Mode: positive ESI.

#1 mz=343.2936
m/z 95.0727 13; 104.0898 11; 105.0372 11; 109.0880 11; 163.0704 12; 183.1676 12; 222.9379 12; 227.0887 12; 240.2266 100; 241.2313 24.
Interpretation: Ion formula C19H39N2O3+; adduct and structure open. This scan alone may not settle the call. Much of the strong signal is not assigned to this ion. tR 5.1 min.

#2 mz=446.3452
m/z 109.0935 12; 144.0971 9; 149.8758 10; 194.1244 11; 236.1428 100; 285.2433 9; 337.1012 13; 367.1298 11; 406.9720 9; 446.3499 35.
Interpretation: Ion formula probably C24H48NO6+. This scan alone may not settle the call. tR 6.0 min.

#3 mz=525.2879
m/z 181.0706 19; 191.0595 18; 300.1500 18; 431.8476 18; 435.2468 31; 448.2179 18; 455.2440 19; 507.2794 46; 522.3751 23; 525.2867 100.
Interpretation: Neutral losses: H2O to 507.2794. tR 6.2 min.

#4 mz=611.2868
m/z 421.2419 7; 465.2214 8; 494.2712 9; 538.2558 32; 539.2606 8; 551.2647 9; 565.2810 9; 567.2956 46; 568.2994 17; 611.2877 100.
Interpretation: Neutral losses: CO2 to 567.2956, CH2O2 to 565.2810, C2H4O2 to 551.2647. tR 6.3 min.

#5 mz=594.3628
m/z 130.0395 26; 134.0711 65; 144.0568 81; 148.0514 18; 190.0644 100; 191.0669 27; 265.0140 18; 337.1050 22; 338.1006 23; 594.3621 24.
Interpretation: Low-mass fragments fit 134.0711 C7H8N3+, 130.0395 C7H4N3+. tR 6.4 min.

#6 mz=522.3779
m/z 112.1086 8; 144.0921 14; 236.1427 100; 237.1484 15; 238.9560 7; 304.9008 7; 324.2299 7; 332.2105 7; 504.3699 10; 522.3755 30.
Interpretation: Ion formula probably C30H52NO6+. tR 6.4 min.
Annotated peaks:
- 522.3755 = C30H52NO6+ precursor
- 504.3699 = C30H50NO5+ (loss of H2O)
- 236.1427 = C17H18N+

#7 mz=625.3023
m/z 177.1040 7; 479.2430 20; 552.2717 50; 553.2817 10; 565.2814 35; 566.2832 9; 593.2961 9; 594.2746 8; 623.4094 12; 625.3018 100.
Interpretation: Neutral losses: C2H4O2 to 565.2814, C6H10O4 to 479.2430. tR 7.5 min.

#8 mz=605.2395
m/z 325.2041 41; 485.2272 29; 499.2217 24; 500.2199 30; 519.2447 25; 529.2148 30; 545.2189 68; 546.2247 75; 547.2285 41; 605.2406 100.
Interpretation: Ion formula probably C35H33N4O6+. tR 7.9 min.

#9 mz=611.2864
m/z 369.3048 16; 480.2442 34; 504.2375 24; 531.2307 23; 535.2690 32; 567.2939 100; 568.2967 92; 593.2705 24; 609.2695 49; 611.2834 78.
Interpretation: Ion formula probably C35H39N4O6+. tR 8.0 min.

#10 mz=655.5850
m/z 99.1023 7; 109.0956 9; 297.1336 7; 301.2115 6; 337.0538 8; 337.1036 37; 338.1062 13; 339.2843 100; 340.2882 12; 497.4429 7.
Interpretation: Ion formula probably C38H80NaO6+. This scan alone may not settle the call. tR 8.1 min.

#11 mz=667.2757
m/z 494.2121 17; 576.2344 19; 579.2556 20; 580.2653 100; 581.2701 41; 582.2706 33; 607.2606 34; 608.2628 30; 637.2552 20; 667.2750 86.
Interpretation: Ion formula probably C37H39N4O8+. tR 8.2 min.

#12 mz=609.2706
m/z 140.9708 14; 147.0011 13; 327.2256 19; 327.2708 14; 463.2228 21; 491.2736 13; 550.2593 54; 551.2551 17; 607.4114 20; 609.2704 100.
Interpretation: Ion formula probably C35H37N4O6+. This scan alone may not settle the call. tR 8.3 min.

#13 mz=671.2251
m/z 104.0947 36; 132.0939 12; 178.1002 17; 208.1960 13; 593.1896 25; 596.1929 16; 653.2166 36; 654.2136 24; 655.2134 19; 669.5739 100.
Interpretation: Neutral losses: H2O to 653.2166, C2H5NO2 to 596.1929. tR 8.7 min.

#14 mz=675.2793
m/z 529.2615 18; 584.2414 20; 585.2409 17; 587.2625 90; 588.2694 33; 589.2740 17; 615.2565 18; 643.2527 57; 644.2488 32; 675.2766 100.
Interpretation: Neutral losses: CH4O to 643.2527, C2H4O2 to 615.2565. tR 8.8 min.

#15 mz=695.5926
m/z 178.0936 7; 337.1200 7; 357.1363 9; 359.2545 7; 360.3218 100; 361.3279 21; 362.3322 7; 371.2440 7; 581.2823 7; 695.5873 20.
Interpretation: Unassigned. tR 9.1 min.

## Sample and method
Organism listed for the study: Porites
Acquired on: maXis
Method: maXis QTOF
Dataset: Coral Interface Metabolomics
Repository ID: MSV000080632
